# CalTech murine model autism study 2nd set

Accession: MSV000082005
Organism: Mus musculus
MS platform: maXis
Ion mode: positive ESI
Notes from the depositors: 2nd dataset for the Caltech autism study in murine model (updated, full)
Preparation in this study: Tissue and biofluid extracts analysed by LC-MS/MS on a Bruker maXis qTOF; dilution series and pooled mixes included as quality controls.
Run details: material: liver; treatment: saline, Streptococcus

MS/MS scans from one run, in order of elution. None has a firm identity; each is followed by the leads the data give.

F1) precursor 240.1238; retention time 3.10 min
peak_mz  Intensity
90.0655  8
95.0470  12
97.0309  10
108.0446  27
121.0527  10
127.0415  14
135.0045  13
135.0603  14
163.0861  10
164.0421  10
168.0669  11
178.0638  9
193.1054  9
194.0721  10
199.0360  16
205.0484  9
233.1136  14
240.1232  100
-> Best ion formula, uncertain: C12H18NO4+. A better scan would help confirm this.

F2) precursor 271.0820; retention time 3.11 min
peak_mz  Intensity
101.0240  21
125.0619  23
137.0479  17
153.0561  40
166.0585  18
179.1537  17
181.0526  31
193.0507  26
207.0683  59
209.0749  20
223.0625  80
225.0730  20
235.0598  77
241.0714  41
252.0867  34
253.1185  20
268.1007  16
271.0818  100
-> Best ion formula, uncertain: C12H15O7+. Much of the strong signal is not assigned to this ion.

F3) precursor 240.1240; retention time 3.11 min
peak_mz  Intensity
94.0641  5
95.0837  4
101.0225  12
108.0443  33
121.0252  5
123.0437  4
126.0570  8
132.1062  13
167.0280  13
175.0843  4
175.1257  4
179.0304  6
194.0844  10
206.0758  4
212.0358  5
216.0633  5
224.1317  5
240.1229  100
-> Best ion formula, uncertain: C12H18NO4+. A better scan would help confirm this.

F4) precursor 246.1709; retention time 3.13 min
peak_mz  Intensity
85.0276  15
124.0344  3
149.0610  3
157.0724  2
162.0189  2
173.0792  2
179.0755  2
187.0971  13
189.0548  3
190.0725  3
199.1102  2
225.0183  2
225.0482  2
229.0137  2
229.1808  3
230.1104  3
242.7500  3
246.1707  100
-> The ion is C12H24NO4+.

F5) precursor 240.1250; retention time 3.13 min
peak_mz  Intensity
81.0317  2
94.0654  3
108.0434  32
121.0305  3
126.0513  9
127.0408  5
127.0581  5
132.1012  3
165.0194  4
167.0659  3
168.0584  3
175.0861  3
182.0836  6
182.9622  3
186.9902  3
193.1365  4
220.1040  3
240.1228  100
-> Best ion formula, uncertain: C12H18NO4+. A better scan would help confirm this. (p = 0.58).
Peak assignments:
94.0654: C6H8N+
108.0434: C6H6NO+
127.0408: C9H5N+•
132.1012: C6H14NO2+
168.0584: C12H8O+•
240.1228: C12H18NO4+ precursor

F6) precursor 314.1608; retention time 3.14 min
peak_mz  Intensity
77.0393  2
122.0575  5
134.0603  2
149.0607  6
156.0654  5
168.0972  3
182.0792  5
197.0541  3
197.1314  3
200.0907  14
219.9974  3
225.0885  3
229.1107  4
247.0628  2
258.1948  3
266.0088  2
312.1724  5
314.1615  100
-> Small ions: 77.0393 C6H5+. Formula candidates: C15H24NO6+ (score 0.27, explains 47%).

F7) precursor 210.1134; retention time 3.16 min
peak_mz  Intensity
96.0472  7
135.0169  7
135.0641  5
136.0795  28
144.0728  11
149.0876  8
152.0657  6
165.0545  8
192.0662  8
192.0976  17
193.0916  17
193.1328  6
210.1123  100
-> The ion is C11H16NO3+. A better scan would help confirm this.

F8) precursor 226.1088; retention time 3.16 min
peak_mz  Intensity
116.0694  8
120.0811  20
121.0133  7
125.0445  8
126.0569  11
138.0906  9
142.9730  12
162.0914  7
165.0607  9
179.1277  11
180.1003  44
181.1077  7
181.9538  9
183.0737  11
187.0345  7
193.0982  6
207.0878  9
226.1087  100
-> The ion is C11H16NO4+. A better scan would help confirm this.

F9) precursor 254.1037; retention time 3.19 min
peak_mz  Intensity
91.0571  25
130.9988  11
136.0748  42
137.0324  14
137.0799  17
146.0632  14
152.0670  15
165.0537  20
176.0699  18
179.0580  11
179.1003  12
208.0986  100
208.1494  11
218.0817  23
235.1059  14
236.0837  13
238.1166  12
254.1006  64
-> Neutral losses: 2 H2O to 218.0817, CH2O2 to 208.0986. Formula candidates: C12H16NO5+ (score 0.83, explains 52%). If right, neutral C12H15NO5, [M+H]+. If C12H16NO5+: assigned ions: 218.0817 C12H12NO3+, 208.0986 C11H14NO3+, 176.0699 C10H10NO2+, 165.0537 C9H9O3+, 136.0748 C8H10NO+, 130.9988 C4H3O5+.

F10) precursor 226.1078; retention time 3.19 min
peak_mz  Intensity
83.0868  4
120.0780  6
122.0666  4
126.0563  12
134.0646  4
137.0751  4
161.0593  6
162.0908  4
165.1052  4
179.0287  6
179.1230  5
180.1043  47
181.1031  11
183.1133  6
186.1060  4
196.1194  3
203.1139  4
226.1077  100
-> C11H16NO4+; most likely C11H15NO4 as [M+H]+. No structure assigned.

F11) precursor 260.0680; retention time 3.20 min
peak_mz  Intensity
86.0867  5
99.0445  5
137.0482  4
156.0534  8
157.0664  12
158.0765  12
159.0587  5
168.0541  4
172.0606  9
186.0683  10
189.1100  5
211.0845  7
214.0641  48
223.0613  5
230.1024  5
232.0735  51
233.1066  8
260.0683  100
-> The ion is C12H10N3O4+. A better scan would help confirm this.

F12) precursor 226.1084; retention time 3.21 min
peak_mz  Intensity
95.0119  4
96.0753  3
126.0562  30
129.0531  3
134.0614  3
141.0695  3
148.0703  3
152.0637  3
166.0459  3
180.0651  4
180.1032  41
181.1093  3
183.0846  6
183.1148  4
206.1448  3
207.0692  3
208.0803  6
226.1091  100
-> C11H16NO4+; most likely C11H15NO4 as [M+H]+. No structure assigned. (p = 0.79).
Peak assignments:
95.0119: C5H3O2+
126.0562: C6H8NO2+
134.0614: C8H8NO+
180.0651: C9H10NO3+
180.1032: C10H14NO2+
226.1091: C11H16NO4+ precursor

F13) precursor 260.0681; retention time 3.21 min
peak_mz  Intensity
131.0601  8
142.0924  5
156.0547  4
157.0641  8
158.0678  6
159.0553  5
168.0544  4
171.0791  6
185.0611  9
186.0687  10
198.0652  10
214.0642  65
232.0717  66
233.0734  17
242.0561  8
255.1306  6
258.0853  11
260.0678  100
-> C12H10N3O4+; most likely C12H9N3O4 as [M+H]+. No structure assigned.

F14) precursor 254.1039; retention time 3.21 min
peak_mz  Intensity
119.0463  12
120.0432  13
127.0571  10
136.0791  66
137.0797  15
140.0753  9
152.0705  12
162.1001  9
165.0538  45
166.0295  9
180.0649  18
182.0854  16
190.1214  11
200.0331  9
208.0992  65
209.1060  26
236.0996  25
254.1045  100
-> The ion is C12H16NO5+.

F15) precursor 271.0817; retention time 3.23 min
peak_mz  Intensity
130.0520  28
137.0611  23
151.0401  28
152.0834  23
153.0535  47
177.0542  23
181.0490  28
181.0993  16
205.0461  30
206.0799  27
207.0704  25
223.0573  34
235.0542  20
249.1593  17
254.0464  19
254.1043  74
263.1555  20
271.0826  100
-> Best ion formula, uncertain: C12H15O7+. Much of the strong signal is not assigned to this ion.

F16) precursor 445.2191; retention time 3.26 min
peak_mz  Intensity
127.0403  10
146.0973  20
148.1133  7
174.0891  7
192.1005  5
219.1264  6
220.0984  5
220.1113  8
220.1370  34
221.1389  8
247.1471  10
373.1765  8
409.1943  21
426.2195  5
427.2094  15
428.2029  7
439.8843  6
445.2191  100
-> Neutral losses: H2O to 427.2094. Small ions: 148.1133 C10H14N+, 146.0973 C10H12N+.

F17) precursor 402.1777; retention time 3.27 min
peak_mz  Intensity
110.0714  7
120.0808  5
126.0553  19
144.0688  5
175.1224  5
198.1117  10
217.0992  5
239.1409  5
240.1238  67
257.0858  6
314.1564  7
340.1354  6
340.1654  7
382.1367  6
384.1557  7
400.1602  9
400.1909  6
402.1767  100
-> C18H28NO9+; most likely C18H27NO9 as [M+H]+. No structure assigned. A better scan would help confirm this. (p = 0.70).
Peak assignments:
120.0808: C8H10N+
126.0553: C6H8NO2+
198.1117: C10H16NO3+
240.1238: C12H18NO4+
257.0858: C8H17O9+
402.1767: C18H28NO9+ precursor

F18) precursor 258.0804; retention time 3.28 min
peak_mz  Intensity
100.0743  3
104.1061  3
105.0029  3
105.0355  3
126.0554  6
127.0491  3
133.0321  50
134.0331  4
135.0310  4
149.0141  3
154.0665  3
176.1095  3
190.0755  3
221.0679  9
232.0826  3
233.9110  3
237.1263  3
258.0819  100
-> Best ion formula, uncertain: C11H16NO4S+. A better scan would help confirm this. (p = 0.71).
Peak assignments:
126.0554: C6H8NO2+
133.0321: C5H9O2S+
154.0665: C11H8N+
258.0819: C11H16NO4S+ precursor

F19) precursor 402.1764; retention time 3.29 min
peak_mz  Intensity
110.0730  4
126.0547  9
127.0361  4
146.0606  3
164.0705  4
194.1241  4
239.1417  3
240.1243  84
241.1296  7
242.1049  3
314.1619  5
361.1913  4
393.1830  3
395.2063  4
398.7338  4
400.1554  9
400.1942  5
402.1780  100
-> C18H28NO9+; most likely C18H27NO9 as [M+H]+. No structure assigned. (p = 0.75).
Peak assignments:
126.0547: C6H8NO2+
164.0705: C9H10NO2+
240.1243: C12H18NO4+
314.1619: C15H24NO6+
402.1780: C18H28NO9+ precursor

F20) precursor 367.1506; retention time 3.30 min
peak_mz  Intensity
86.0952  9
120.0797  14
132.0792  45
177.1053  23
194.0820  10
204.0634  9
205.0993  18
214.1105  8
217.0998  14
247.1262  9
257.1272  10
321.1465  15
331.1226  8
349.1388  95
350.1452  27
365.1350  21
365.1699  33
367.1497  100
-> Neutral losses: H2O to 349.1388, CH2O2 to 321.1465, C6H10O5 to 205.0993.

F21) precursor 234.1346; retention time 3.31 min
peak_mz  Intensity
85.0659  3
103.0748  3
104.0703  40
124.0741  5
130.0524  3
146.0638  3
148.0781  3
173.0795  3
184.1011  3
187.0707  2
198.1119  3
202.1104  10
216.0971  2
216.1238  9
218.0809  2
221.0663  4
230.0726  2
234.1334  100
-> C10H20NO5+; most likely C10H19NO5 as [M+H]+. No structure assigned. (p = 0.83).
Peak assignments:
85.0659: C5H9O+
103.0748: C5H11O2+
104.0703: C4H10NO2+
198.1119: C10H16NO3+
216.1238: C10H18NO4+
234.1334: C10H20NO5+ precursor
Chance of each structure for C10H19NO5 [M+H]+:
Methyl pantothenate, COC(=O)CCNC(=O)C(O)C(C)(C)CO: 0.18
Hopantenic acid, CC(C)(CO)C(O)C(=O)NCCCC(=O)O: 0.11
not listed: 0.71

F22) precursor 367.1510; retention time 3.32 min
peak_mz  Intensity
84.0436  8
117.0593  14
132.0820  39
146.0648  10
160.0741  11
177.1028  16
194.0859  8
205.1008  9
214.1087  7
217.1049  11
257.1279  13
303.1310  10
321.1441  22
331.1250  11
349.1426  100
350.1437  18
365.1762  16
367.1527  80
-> Best ion formula, uncertain: C17H23N2O7+. (p = 0.58).
Peak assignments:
84.0436: C4H6NO+
132.0820: C9H10N+
177.1028: C10H13N2O+
205.1008: C16H13+
214.1087: C10H16NO4+
257.1279: C15H17N2O2+
303.1310: C13H21NO7+•
321.1441: C16H21N2O5+
349.1426: C17H21N2O6+
367.1527: C17H23N2O7+ precursor

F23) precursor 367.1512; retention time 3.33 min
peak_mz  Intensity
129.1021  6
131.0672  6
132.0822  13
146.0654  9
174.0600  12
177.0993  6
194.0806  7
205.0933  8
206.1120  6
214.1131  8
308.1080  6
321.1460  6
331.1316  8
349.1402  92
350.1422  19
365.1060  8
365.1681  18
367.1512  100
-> Neutral losses: H2O to 349.1402. Small ions: 132.0822 C9H10N+.

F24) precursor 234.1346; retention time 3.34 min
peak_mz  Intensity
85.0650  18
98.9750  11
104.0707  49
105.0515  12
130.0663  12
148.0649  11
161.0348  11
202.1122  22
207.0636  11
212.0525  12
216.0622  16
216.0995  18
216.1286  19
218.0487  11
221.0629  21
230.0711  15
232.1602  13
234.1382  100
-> Small ions: 104.0707 C4H10NO2+.

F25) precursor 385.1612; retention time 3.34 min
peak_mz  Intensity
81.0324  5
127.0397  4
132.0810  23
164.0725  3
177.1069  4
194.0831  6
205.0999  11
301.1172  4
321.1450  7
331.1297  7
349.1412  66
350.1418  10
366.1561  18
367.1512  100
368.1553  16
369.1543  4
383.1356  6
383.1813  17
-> Best ion formula, uncertain: C20H26NaO6+. A better scan would help confirm this. (p = 0.56).
Peak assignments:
127.0397: C6H7O3+
321.1450: C19H22NaO3+
367.1512: C20H24NaO5+
